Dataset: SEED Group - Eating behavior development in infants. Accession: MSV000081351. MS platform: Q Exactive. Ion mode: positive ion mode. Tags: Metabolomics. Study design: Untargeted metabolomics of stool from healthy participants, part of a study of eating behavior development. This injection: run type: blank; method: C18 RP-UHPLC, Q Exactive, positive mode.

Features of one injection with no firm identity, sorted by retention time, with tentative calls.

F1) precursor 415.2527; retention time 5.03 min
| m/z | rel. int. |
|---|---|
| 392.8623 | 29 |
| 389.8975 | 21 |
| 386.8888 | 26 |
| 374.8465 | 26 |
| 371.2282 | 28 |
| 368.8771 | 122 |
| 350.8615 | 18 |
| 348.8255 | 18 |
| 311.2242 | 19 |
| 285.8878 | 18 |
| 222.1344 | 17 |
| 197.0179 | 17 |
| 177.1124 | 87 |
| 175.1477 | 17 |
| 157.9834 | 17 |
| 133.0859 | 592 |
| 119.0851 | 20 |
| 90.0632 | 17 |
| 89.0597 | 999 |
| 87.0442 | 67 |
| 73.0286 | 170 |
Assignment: Tentatively Nonaethylene glycol, OCCOCCOCCOCCOCCOCCOCCOCCOCCO (C18H38O10, [M+H]+). Class: Organooxygen compounds. (p = 0.60).
Fragment ions: 177.1124 = C8H17O4+; 133.0859 = C6H13O3+; 89.0597 = C4H9O2+; 87.0442 = C4H7O2+; 73.0286 = C3H5O2+
Possible structures for C18H38O10 [M+H]+ (probability): Nonaethylene glycol, OCCOCCOCCOCCOCCOCCOCCOCCOCCO: 0.60; something else: 0.40

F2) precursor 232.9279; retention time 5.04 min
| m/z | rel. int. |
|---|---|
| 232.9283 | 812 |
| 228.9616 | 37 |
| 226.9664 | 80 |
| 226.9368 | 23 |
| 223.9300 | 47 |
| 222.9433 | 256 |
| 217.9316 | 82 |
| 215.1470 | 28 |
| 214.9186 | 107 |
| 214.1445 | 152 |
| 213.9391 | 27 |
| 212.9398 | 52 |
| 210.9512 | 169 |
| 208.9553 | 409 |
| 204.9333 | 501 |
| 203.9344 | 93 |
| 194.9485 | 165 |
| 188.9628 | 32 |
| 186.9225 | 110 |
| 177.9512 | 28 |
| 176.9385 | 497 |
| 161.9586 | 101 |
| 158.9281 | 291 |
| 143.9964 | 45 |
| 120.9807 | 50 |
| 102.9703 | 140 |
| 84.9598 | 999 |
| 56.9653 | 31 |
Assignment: Reads as inorganic or metal-containing ion. (p = 0.80)

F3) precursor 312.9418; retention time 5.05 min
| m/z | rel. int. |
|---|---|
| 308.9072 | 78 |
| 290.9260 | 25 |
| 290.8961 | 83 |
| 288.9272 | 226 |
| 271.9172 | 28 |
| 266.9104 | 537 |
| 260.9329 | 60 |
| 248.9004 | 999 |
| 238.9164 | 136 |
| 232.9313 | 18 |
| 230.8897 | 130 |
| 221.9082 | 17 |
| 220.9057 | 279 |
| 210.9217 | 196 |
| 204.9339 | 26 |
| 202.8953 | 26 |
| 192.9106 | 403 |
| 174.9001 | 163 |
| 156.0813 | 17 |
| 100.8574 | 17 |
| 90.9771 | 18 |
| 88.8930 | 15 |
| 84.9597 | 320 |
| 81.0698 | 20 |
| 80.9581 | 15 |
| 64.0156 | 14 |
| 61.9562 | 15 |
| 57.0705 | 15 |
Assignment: Reads as inorganic or metal-containing ion. (p = 0.80)

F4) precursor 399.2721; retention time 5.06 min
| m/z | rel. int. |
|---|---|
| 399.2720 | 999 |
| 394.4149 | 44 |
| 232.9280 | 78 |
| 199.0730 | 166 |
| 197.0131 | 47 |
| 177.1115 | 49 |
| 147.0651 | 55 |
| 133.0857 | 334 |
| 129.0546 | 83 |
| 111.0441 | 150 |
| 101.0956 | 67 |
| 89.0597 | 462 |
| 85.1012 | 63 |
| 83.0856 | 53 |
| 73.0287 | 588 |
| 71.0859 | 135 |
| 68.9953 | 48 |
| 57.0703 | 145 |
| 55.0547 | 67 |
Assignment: Ion formula probably C22H39O6+. A better scan would help confirm this. (p = 0.76).
Fragment ions: 399.2720 = precursor; 147.0651 = C6H11O4+; 129.0546 = C6H9O3+; 111.0441 = C6H7O2+; 101.0956 = C6H13O+; 85.1012 = C6H13+; 83.0856 = C6H11+; 73.0287 = C3H5O2+; 71.0859 = C5H11+; 57.0703 = C4H9+; 55.0547 = C4H7+

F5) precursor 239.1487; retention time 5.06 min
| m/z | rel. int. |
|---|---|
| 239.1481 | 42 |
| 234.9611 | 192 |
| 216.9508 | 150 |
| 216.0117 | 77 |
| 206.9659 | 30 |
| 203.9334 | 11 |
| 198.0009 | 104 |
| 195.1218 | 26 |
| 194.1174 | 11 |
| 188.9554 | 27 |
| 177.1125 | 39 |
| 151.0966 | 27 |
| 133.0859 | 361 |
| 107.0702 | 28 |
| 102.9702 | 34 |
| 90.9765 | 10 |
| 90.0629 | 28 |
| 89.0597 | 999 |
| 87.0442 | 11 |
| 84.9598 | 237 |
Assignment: [M+H]+ of C10H22O6, probably pentaethylene glycol, OCCOCCOCCOCCOCCO. Class: Organooxygen compounds. (p = 0.87).
Fragment ions: 239.1481 = precursor; 133.0859 = C6H13O3+ from *CCOCCOCCO; 89.0597 = C4H9O2+ from *CCOCCO
Possible structures for C10H22O6 [M+H]+ (probability): pentaethylene glycol, OCCOCCOCCOCCOCCO: 0.87; something else: 0.13

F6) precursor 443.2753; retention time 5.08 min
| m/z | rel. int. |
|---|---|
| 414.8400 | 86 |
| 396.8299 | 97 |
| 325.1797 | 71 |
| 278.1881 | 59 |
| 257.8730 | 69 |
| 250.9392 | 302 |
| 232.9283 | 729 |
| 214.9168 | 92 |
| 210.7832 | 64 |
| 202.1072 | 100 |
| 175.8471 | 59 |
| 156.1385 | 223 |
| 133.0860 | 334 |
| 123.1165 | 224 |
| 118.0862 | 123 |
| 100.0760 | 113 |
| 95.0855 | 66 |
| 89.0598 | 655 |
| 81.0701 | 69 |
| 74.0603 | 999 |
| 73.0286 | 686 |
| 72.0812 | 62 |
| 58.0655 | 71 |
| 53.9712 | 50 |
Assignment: Ion formula probably C22H39N2O7+. A better scan would help confirm this. (p = 0.74).
Fragment ions: 325.1797 = C21H25O3+; 202.1072 = C9H16NO4+; 156.1385 = C9H18NO+; 133.0860 = C6H13O3+; 123.1165 = C9H15+; 118.0862 = C5H12NO2+; 100.0760 = C5H10NO+; 95.0855 = C7H11+; 89.0598 = C4H9O2+; 81.0701 = C6H9+; 74.0603 = C3H8NO+; 73.0286 = C3H5O2+; 72.0812 = C4H10N+; 58.0655 = C3H8N+

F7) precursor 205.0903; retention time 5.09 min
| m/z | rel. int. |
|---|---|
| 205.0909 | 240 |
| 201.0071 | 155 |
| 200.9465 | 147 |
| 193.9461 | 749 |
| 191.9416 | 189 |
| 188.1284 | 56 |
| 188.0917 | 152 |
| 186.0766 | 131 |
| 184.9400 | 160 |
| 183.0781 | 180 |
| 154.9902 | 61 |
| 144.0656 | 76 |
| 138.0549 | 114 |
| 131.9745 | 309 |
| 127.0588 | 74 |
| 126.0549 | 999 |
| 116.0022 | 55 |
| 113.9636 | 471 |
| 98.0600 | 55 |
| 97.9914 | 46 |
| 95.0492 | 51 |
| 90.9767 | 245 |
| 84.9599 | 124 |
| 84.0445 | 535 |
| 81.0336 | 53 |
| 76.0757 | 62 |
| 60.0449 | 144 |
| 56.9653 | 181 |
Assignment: The ion is C8H14NO5+. The selected precursor is its M+1 isotope peak.

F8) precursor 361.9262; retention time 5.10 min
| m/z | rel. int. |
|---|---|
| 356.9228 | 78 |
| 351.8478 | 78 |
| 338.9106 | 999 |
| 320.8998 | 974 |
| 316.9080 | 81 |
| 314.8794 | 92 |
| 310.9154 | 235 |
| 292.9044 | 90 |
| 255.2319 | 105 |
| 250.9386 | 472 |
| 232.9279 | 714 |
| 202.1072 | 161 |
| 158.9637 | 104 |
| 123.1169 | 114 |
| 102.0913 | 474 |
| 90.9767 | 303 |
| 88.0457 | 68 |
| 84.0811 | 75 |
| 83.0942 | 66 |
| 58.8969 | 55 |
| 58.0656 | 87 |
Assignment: Reads as inorganic or metal-containing ion. (p = 0.80)

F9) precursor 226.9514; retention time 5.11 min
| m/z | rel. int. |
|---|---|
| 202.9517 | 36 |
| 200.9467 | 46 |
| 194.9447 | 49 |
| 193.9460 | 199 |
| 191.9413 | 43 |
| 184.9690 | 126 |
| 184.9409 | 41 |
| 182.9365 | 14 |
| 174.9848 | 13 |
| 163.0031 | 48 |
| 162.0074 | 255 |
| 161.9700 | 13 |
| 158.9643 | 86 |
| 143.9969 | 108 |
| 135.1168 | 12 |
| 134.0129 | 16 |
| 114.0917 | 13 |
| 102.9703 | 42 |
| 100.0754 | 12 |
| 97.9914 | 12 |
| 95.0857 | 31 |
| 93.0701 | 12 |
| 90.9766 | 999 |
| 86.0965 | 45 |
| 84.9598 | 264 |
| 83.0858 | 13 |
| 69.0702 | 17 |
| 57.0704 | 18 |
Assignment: Reads as inorganic or metal-containing ion. (p = 0.80)

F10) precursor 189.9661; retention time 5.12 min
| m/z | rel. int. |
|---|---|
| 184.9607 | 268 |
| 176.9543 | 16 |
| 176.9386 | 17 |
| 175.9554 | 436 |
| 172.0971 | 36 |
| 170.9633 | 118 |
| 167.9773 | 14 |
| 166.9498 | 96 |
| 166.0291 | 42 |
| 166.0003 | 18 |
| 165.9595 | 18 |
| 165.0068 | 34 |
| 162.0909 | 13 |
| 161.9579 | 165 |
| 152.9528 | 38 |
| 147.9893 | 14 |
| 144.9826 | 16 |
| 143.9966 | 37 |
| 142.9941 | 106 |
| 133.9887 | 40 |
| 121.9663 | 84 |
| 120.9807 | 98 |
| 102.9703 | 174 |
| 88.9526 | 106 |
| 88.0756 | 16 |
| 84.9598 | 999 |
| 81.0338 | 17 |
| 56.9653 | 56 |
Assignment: Reads as inorganic or metal-containing ion. (p = 0.80)

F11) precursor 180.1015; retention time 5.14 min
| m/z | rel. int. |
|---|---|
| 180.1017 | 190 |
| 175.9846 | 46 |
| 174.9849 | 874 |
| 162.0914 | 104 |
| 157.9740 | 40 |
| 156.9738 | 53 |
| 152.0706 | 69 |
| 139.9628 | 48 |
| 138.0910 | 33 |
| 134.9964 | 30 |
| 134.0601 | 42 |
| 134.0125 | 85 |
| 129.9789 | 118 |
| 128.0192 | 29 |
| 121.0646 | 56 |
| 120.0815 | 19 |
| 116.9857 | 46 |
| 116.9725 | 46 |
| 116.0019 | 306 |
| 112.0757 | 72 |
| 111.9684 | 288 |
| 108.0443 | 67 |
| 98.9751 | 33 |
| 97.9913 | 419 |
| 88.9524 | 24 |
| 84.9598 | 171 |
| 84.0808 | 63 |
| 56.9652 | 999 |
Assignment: Likely formula C10H13NO2 ([M+H]+, ion C10H14NO2+). Much of the strong signal is not assigned to this ion.

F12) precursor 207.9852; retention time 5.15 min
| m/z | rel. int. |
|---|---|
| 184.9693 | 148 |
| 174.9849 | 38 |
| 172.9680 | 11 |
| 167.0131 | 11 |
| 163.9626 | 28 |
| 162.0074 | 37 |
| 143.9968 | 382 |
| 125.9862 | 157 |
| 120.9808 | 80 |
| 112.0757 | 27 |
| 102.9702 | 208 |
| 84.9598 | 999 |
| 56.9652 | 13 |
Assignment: Reads as inorganic or metal-containing ion. (p = 0.80)

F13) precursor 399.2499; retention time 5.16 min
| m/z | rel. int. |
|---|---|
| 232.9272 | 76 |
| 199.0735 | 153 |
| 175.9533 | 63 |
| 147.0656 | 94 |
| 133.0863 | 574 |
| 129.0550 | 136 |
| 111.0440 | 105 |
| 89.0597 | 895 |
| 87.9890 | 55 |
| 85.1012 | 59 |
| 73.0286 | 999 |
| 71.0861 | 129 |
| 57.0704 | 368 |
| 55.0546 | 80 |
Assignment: Tentatively Tri(butoxyethyl)phosphate, CCCCOCCOP(=O)(OCCOCCCC)OCCOCCCC (C18H39O7P, [M+H]+). (p = 0.70).
Fragment ions: 199.0735 = C6H16O5P+; 147.0656 = C6H11O4+; 133.0863 = C6H13O3+; 129.0550 = C6H9O3+; 111.0440 = C6H7O2+; 89.0597 = C4H9O2+; 85.1012 = C6H13+; 73.0286 = C3H5O2+; 71.0861 = C5H11+; 57.0704 = C4H9+; 55.0546 = C4H7+
Possible structures for C18H39O7P [M+H]+ (probability): Tri(butoxyethyl)phosphate, CCCCOCCOP(=O)(OCCOCCCC)OCCOCCCC: 0.70; something else: 0.30

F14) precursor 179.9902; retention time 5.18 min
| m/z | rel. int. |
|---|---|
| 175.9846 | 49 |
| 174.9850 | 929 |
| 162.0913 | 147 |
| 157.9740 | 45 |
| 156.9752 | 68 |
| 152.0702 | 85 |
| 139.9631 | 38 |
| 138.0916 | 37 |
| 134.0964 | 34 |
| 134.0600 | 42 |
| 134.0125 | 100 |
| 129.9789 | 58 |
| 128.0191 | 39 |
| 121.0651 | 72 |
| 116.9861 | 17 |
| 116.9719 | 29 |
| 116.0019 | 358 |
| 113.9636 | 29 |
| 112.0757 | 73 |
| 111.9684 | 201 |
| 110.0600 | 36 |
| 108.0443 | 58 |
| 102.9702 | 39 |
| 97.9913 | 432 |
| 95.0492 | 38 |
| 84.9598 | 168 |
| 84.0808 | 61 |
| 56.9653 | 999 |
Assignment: Likely calcium adduct ion: CaC5H6N3S+. (p = 0.62)

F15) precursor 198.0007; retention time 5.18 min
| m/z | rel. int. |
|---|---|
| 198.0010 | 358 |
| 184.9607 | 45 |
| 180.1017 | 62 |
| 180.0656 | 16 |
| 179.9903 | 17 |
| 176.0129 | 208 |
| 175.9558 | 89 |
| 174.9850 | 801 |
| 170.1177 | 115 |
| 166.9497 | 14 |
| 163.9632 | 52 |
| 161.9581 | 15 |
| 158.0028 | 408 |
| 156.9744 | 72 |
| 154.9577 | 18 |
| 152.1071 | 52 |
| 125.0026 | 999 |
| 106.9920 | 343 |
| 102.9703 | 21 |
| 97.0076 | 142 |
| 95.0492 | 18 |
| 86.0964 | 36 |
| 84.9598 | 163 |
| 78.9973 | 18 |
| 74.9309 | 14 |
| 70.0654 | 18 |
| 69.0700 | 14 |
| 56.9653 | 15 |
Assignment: No annotation.

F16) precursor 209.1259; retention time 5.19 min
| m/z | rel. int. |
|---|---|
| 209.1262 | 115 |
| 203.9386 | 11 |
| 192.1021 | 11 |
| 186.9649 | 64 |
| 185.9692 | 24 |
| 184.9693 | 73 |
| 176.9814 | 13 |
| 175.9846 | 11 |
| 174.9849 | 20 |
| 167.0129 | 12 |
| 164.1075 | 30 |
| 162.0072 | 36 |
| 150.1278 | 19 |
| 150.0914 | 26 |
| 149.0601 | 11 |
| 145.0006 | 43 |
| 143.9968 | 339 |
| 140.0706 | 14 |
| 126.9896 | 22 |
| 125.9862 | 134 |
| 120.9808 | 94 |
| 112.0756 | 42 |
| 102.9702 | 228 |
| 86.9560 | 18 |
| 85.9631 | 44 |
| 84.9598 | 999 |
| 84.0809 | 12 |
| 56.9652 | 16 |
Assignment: The ion is C9H18N2NaO2+. This ion alone may not settle the call. Much of the strong signal is not assigned to this ion.

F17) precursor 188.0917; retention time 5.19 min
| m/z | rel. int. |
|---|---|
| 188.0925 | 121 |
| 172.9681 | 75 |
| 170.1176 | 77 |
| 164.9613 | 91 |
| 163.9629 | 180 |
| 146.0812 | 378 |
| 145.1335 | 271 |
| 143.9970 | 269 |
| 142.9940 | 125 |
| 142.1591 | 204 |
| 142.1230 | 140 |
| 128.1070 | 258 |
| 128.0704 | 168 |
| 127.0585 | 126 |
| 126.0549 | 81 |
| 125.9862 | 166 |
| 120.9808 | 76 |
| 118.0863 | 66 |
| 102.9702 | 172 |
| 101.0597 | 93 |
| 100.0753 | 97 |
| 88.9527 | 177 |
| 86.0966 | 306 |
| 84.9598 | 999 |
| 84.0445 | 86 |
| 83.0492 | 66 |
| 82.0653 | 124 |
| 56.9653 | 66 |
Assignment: Ion formula probably C8H14NO4+. Much of the strong signal is not assigned to this ion.

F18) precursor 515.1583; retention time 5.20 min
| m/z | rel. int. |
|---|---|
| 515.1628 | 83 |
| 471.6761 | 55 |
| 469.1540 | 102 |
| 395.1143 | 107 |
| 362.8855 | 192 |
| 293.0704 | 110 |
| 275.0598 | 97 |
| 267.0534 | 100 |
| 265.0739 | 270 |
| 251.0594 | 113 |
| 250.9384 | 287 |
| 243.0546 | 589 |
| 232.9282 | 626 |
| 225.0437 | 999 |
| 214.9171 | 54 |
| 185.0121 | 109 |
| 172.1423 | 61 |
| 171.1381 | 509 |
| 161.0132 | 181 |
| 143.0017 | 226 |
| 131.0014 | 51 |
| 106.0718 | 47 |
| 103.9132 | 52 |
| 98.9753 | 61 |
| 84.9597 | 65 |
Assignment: Losses from the precursor: CH2O2 to 469.1540. Fragments with one fitting formula: 171.1381 C10H19O2+.

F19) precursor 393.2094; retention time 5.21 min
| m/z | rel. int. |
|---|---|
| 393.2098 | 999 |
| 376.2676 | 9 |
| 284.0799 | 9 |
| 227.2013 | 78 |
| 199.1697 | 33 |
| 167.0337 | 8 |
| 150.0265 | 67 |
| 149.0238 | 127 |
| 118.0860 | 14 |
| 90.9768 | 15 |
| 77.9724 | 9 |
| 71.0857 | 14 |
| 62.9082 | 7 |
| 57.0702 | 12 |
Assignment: Fragments with one fitting formula: 118.0860 C5H12NO2+, 71.0857 C5H11+, 57.0702 C4H9+.
